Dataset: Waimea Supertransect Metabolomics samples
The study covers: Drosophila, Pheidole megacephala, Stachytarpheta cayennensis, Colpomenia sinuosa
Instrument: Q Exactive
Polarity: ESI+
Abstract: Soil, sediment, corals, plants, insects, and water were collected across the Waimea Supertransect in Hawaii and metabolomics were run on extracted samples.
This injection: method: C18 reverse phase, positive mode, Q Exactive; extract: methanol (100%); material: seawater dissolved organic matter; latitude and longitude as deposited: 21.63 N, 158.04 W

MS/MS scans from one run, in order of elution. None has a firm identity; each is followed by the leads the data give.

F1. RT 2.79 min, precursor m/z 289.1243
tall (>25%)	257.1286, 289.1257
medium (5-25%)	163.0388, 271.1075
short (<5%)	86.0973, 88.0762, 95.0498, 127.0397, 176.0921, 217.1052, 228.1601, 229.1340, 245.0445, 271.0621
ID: Low-mass fragments fit 127.0397 C6H7O3+, 88.0762 C4H10NO+.

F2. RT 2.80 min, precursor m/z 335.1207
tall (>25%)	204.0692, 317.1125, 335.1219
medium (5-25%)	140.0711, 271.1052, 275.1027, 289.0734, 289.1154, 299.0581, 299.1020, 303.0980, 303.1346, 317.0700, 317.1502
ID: Best ion formula, uncertain: C17H17F2N2O3+. Estimated probability 0.60.
Structure candidates for C17H16F2N2O3 [M+H]+, most likely first: O=C(O)c1cn(C2CC2)c2c(F)c(N3CCCC3)c(F)cc2c1=O: 14%; something else: 86%
Fragment ions: 335.1219 C17H17F2N2O3+ precursor; 317.1125 C17H15F2N2O2+ loss of H2O; 289.1154 C16H15F2N2O+ loss of CH2O2; 271.1052 C16H13F2N2+ loss of CH2O2 + H2O; 140.0711 C7H10NO2+

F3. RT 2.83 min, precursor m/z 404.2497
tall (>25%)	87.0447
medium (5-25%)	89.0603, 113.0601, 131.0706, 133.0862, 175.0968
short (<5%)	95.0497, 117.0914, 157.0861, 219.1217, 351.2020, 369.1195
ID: Best ion formula, uncertain: C16H38NO10+. Another ion of the same compound would help confirm this. Estimated probability 0.90.
Fragment ions: 351.2020 C16H31O8+ loss of 2 H2O + NH3; 175.0968 C8H15O4+; 133.0862 C6H13O3+; 131.0706 C6H11O3+; 113.0601 C6H9O2+; 89.0603 C4H9O2+; 87.0447 C4H7O2+

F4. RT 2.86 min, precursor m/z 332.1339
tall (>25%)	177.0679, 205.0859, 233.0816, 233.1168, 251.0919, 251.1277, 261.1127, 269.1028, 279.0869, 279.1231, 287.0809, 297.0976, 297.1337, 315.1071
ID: Likely formula C14H18O8 ([M+NH4]+, ion C14H22NO8+). Estimated probability 0.89.
Fragment ions: 297.0976 C14H17O7+ loss of H2O + NH3; 279.0869 C14H15O6+ loss of 2 H2O + NH3; 269.1028 C13H17O6+ loss of CH5NO2; 251.0919 C13H15O5+ loss of CH7NO3; 233.0816 C13H13O4+ loss of CH9NO4; 205.0859 C12H13O3+

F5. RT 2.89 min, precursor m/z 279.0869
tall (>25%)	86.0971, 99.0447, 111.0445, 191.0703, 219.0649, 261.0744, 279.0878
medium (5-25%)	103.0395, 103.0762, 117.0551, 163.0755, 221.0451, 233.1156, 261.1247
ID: Low-mass fragments fit 117.0551 C5H9O3+, 111.0445 C6H7O2+, 103.0395 C4H7O3+, 99.0447 C5H7O2+, 86.0971 C5H12N+.

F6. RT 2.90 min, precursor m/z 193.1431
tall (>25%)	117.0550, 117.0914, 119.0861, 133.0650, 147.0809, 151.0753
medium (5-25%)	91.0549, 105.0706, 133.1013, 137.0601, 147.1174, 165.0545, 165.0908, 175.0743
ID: Likely formula C9H20O4 ([M+H]+, ion C9H21O4+). Some main peaks are unassigned, so the spectrum may be mixed.

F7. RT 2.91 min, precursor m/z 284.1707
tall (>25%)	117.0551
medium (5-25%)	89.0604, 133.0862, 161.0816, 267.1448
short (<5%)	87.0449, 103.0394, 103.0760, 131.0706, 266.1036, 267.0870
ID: Tentatively COC(=O)COCCOCCOCCOCCO (C11H22O7, [M+NH4]+). Likely class: Carboxylic acids and derivatives. Estimated probability 0.69.
Structure candidates for C11H22O7 [M+NH4]+, most likely first: COC(=O)COCCOCCOCCOCCO: 69%; something else: 31%
Fragment ions: 267.1448 C11H23O7+ loss of NH3; 133.0862 C6H13O3+; 117.0551 C5H9O3+; 89.0604 C4H9O2+

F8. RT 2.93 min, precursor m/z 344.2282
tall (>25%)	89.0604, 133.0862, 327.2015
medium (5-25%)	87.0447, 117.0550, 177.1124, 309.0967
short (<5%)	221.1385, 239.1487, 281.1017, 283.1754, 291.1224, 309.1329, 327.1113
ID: Likely heptaethylene glycol, OCCOCCOCCOCCOCCOCCOCCO or a close isomer (C14H30O8, [M+NH4]+). Estimated probability 0.90.
Structure candidates for C14H30O8 [M+NH4]+, most likely first: heptaethylene glycol, OCCOCCOCCOCCOCCOCCOCCO: 15%; something else: 85%
Fragment ions: 327.2015 C14H31O8+ loss of NH3; 177.1124 C8H17O4+; 133.0862 C6H13O3+; 117.0550 C5H9O3+; 89.0604 C4H9O2+; 87.0447 C4H7O2+

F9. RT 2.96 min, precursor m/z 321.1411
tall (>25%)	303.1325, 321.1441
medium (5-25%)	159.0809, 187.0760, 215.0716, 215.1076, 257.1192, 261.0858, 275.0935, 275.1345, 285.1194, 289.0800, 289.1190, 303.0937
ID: Best ion formula, uncertain: C17H19F2N2O2+. Estimated probability 0.60.
Fragment ions: 321.1441 C17H19F2N2O2+ precursor; 303.1325 C17H17F2N2O+ loss of H2O; 215.1076 C14H15O2+; 187.0760 C12H11O2+; 159.0809 C11H11O+

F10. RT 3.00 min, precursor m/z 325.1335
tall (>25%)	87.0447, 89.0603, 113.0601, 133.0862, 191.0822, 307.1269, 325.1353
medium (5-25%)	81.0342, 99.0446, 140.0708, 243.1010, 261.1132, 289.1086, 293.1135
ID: Formula candidates: C14H21N4O3S+ (81% of fragment height). Top candidate: [M+H]+ of C14H20N4O3S. If C14H21N4O3S+: fragments: 191.0822 C10H11N2O2+, 140.0708 C7H10NO2+, 113.0601 C6H9O2+, 99.0446 C5H7O2+, 87.0447 C4H7O2+, 81.0342 C5H5O+.

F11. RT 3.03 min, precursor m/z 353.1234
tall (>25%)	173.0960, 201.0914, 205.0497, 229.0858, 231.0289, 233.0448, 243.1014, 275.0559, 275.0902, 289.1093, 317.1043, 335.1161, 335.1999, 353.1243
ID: Best ion formula, uncertain: C17H21O8+. A better scan would help confirm this. Estimated probability 0.81.
Fragment ions: 353.1243 C17H21O8+ precursor; 317.1043 C17H17O6+ loss of 2 H2O; 289.1093 C16H17O5+ loss of CH2O2 + H2O; 275.0559 C14H11O6+ loss of C3H10O2; 243.1014 C15H15O3+; 233.0448 C12H9O5+; 229.0858 C14H13O3+; 205.0497 C11H9O4+; 201.0914 C13H13O2+; 173.0960 C12H13O+

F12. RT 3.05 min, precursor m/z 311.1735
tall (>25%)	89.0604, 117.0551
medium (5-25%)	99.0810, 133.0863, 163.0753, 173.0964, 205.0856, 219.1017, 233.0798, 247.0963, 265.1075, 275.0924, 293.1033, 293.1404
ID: Low-mass fragments fit 117.0551 C5H9O3+, 99.0810 C6H11O+, 89.0604 C4H9O2+.

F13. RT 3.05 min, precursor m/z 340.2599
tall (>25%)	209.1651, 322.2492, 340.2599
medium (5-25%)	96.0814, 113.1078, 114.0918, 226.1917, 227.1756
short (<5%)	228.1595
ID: Likely O=C1CCCCCNC(=O)CCCCCNC(=O)CCCCCN1 (C18H33N3O3, [M+H]+). Estimated probability 0.75.
Structure candidates for C18H33N3O3 [M+H]+, most likely first: O=C1CCCCCNC(=O)CCCCCNC(=O)CCCCCN1: 75%; something else: 25%
Fragment ions: 340.2599 C18H34N3O3+ precursor; 322.2492 C18H32N3O2+ loss of H2O; 227.1756 C12H23N2O2+; 226.1917 C12H24N3O+; 209.1651 C12H21N2O+; 114.0918 C6H12NO+; 113.1078 C6H13N2+; 96.0814 C6H10N+

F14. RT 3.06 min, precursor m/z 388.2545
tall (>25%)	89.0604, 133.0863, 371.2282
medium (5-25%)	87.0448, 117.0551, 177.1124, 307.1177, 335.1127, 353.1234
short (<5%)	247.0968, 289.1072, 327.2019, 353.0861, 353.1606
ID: Likely Octaethylene glycol, OCCOCCOCCOCCOCCOCCOCCOCCO (C16H34O9, [M+NH4]+). Estimated probability 0.88.
Structure candidates for C16H34O9 [M+NH4]+, most likely first: Octaethylene glycol, OCCOCCOCCOCCOCCOCCOCCOCCO: 88%; something else: 12%
Fragment ions: 371.2282 C16H35O9+ loss of NH3; 177.1124 C8H17O4+; 133.0863 C6H13O3+; 117.0551 C5H9O3+; 89.0604 C4H9O2+; 87.0448 C4H7O2+

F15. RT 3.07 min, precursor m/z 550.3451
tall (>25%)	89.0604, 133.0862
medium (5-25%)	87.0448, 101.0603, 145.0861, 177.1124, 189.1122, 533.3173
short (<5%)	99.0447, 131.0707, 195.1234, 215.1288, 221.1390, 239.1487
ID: [M+NH4]+ of C23H48O13; a weak lead is OCCOCCOCCOCC(COCCOCCO)(COCCOCCO)COCCOCCO or something close to it. Estimated probability 0.52.
Fragment ions: 533.3173 C23H49O13+ loss of NH3; 239.1487 C10H23O6+; 195.1234 C8H19O5+; 189.1122 C9H17O4+; 177.1124 C8H17O4+; 145.0861 C7H13O3+; 133.0862 C6H13O3+; 101.0603 C5H9O2+; 89.0604 C4H9O2+; 87.0448 C4H7O2+

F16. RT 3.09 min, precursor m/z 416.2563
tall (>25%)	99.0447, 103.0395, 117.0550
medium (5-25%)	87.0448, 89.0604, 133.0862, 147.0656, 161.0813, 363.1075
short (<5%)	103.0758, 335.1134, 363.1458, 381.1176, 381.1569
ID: Formula candidates: C21H39NO5P+ (69% of fragment height). Low-mass fragments fit 117.0550 C5H9O3+, 103.0395 C4H7O3+, 99.0447 C5H7O2+, 89.0604 C4H9O2+, 87.0448 C4H7O2+.

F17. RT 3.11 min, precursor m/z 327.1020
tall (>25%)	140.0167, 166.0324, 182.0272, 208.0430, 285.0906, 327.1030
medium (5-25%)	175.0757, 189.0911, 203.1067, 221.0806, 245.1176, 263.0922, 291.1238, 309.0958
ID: Best ion formula, uncertain: C14H19N2O5S+. Estimated probability 0.60.
Fragment ions: 327.1030 C14H19N2O5S+ precursor; 285.0906 C12H17N2O4S+ loss of C2H2O; 263.0922 C14H15O5+ loss of H4N2S; 221.0806 C12H13O4+; 208.0430 C10H10NO2S+; 203.1067 C13H15O2+; 189.0911 C12H13O2+; 182.0272 C8H8NO2S+; 175.0757 C11H11O2+; 166.0324 C8H8NOS+; 140.0167 C6H6NOS+

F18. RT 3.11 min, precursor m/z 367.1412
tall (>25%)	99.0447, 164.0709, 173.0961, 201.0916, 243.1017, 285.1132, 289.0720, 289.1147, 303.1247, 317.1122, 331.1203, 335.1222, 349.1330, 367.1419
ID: Likely formula C18H22O8 ([M+H]+, ion C18H23O8+). A better scan would help confirm this. Estimated probability 0.76.
Structure candidates for C18H22O8 [M+H]+, most likely first: CC(O)C1OC(=O)CC2=C1C(O)C1OC(=O)C3(C)C(O)C4OC4C2(C)C13: 8%; CC(O)c1oc(=O)cc2c1CC1OC(=O)C3(C)C(O)C(O)C(O)C2(C)C13 (in silico): 3%; something else: 89%
Fragment ions: 367.1419 C18H23O8+ precursor; 331.1203 C18H19O6+ loss of 2 H2O; 303.1247 C17H19O5+ loss of CH2O2 + H2O; 289.0720 C15H13O6+ loss of C3H10O2; 285.1132 C17H17O4+ loss of CH6O4; 243.1017 C15H15O3+; 201.0916 C13H13O2+; 173.0961 C12H13O+; 99.0447 C5H7O2+

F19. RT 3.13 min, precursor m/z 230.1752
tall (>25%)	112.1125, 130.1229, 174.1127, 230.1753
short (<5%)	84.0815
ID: Likely Icaridin, CCC(C)OC(=O)N1CCCCC1CCO (C12H23NO3, [M+H]+). Estimated probability 0.81.
Structure candidates for C12H23NO3 [M+H]+, most likely first: Icaridin, CCC(C)OC(=O)N1CCCCC1CCO: 81%; something else: 19%
Fragment ions: 230.1753 C12H24NO3+ precursor; 174.1127 C8H16NO3+ loss of C4H8; 130.1229 C7H16NO+; 112.1125 C7H14N+

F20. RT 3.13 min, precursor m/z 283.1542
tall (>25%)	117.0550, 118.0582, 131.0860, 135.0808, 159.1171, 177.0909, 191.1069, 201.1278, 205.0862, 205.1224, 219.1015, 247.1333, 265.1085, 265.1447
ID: Likely calcium adduct ion: CaC12H28O3Na+. Estimated probability 0.55.

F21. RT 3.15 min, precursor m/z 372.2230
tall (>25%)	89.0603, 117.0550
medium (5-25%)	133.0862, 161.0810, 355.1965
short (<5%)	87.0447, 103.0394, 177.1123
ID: Likely COC(=O)COCCOCCOCCOCCOCCOCCO (C15H30O9, [M+NH4]+). Estimated probability 0.73.
Structure candidates for C15H30O9 [M+NH4]+, most likely first: COC(=O)COCCOCCOCCOCCOCCOCCO: 73%; O=C(O)CCOCCOCCOCCOCCOCCOCCO: 5%; something else: 22%
Fragment ions: 355.1965 C15H31O9+ loss of NH3; 177.1123 C8H17O4+; 161.0810 C7H13O4+; 133.0862 C6H13O3+; 117.0550 C5H9O3+; 89.0603 C4H9O2+

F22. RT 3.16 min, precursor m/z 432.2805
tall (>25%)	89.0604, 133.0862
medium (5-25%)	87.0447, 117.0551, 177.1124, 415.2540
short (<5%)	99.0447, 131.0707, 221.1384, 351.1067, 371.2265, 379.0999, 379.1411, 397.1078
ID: Likely Nonaethylene glycol, OCCOCCOCCOCCOCCOCCOCCOCCOCCO (C18H38O10, [M+NH4]+). Likely class: Organooxygen compounds. Estimated probability 0.86.
Structure candidates for C18H38O10 [M+NH4]+, most likely first: Nonaethylene glycol, OCCOCCOCCOCCOCCOCCOCCOCCOCCO: 86%; something else: 14%
Fragment ions: 415.2540 C18H39O10+ loss of NH3; 177.1124 C8H17O4+; 133.0862 C6H13O3+; 117.0551 C5H9O3+; 89.0604 C4H9O2+; 87.0447 C4H7O2+

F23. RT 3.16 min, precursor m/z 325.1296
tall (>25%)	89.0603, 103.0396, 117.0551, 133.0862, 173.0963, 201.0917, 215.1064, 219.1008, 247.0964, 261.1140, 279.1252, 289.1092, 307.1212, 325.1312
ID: Best ion formula, uncertain: C16H21O7+. A better scan would help confirm this. Estimated probability 0.77.
Fragment ions: 325.1312 C16H21O7+ precursor; 289.1092 C16H17O5+ loss of 2 H2O; 261.1140 C15H17O4+ loss of CH2O2 + H2O; 247.0964 C14H15O4+ loss of C2H6O3; 201.0917 C13H13O2+; 173.0963 C12H13O+; 133.0862 C6H13O3+; 117.0551 C5H9O3+; 103.0396 C4H7O3+; 89.0603 C4H9O2+

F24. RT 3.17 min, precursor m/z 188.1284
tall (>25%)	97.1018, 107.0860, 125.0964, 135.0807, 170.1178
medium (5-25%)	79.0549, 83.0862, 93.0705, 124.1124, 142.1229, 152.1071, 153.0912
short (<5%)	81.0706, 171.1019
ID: Tentatively 9-amino-9-oxononanoic acid, NC(=O)CCCCCCCC(=O)O (C9H17NO3, [M+H]+). Likely class: Fatty Acyls. Estimated probability 0.53.
Structure candidates for C9H17NO3 [M+H]+, most likely first: 9-amino-9-oxononanoic acid, NC(=O)CCCCCCCC(=O)O: 53%; 8-amino-7-oxononanoic acid, CC(N)C(=O)CCCCCC(=O)O: 7%; 8-amino-2-methyl-8-oxooctanoic acid, CC(CCCCCC(N)=O)C(=O)O: 5%; something else: 35%
Fragment ions: 170.1178 C9H16NO2+ loss of H2O; 153.0912 C9H13O2+ loss of H2O + NH3; 152.1071 C9H14NO+ loss of 2 H2O; 142.1229 C8H16NO+ loss of CH2O2; 135.0807 C9H11O+ loss of 2 H2O + NH3; 125.0964 C8H13O+ loss of CH5NO2; 124.1124 C8H14N+ loss of CH2O2 + H2O; 107.0860 C8H11+ loss of CH7NO3; 97.1018 C7H13+ loss of C2H5NO3; 93.0705 C7H9+ loss of C2H9NO3; 83.0862 C6H11+; 79.0549 C6H7+

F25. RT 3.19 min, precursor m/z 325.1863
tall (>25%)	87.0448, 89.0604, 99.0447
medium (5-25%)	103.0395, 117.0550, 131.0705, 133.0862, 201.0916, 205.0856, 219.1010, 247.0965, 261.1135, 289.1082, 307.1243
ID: Likely formula C14H28O8 ([M+H]+, ion C14H29O8+). Estimated probability 0.73.
Structure candidates for C14H28O8 [M+H]+, most likely first: COC(=O)CCOCCOCCOCCOCCOCCO: 9%; formylmethyl hexaethylene glycol, O=CCOCCOCCOCCOCCOCCOCCO: 7%; something else: 84%
Fragment ions: 133.0862 C6H13O3+; 131.0705 C6H11O3+; 117.0550 C5H9O3+; 103.0395 C4H7O3+; 99.0447 C5H7O2+; 89.0604 C4H9O2+; 87.0448 C4H7O2+

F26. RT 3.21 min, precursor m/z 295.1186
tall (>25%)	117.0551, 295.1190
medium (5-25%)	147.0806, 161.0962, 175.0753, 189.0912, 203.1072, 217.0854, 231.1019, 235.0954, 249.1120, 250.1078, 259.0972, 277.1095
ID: Likely formula C15H18O6 ([M+H]+, ion C15H19O6+). Estimated probability 0.87.
Structure candidates for C15H18O6 [M+H]+, most likely first: Merrilactone A, CC12OC3C4(C)C(=O)OCC4(C)C4(CC1O)OC(=O)CC324: 10%; something else: 90%
Fragment ions: 295.1190 C15H19O6+ precursor; 277.1095 C15H17O5+ loss of H2O; 259.0972 C15H15O4+ loss of 2 H2O; 249.1120 C14H17O4+ loss of CH2O2; 231.1019 C14H15O3+ loss of CH2O2 + H2O; 203.1072 C13H15O2+ loss of C2H4O4; 189.0912 C12H13O2+; 175.0753 C11H11O2+; 161.0962 C11H13O+; 147.0806 C10H11O+; 117.0551 C5H9O3+

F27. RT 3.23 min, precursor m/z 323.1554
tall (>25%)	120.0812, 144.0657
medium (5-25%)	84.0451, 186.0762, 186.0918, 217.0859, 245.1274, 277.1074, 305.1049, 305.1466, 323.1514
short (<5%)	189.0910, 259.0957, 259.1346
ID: Mass differences fit H2O to 305.1466. Low-mass fragments fit 144.0657 C6H10NO3+, 120.0812 C8H10N+, 84.0451 C4H6NO+.

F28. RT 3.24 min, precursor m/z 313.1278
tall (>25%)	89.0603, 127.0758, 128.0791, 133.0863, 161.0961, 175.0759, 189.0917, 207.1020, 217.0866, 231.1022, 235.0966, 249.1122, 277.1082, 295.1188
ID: Likely formula C15H20O7 ([M+H]+, ion C15H21O7+). Estimated probability 0.70.
Fragment ions: 295.1188 C15H19O6+ loss of H2O; 277.1082 C15H17O5+ loss of 2 H2O; 249.1122 C14H17O4+ loss of CH2O2 + H2O; 235.0966 C13H15O4+ loss of C2H6O3; 231.1022 C14H15O3+ loss of CH6O4; 217.0866 C13H13O3+ loss of C2H8O4; 207.1020 C12H15O3+; 189.0917 C12H13O2+; 175.0759 C11H11O2+; 161.0961 C11H13O+; 133.0863 C6H13O3+; 127.0758 C7H11O2+; 89.0603 C4H9O2+

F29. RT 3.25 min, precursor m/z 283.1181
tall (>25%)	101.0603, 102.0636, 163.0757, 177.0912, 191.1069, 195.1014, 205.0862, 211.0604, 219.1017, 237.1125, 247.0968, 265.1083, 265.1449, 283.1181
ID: [M+H]+ of C14H18O6; a weak lead is CC1CCC2C(=O)C(=O)OC3OC4(C)CCC1C32OO4 or something close to it. Estimated probability 0.51.
Structure candidates for C14H18O6 [M+H]+, most likely first: CC1CCC2C(=O)C(=O)OC3OC4(C)CCC1C32OO4: 21%; something else: 79%
Fragment ions: 283.1181 C14H19O6+ precursor; 265.1083 C14H17O5+ loss of H2O; 247.0968 C14H15O4+ loss of 2 H2O; 237.1125 C13H17O4+ loss of CH2O2; 219.1017 C13H15O3+ loss of CH2O2 + H2O; 211.0604 C10H11O5+ loss of C4H8O; 205.0862 C12H13O3+ loss of C2H6O3; 195.1014 C11H15O3+ loss of C3H4O3; 191.1069 C12H15O2+ loss of C2H4O4; 177.0912 C11H13O2+; 163.0757 C10H11O2+; 101.0603 C5H9O2+
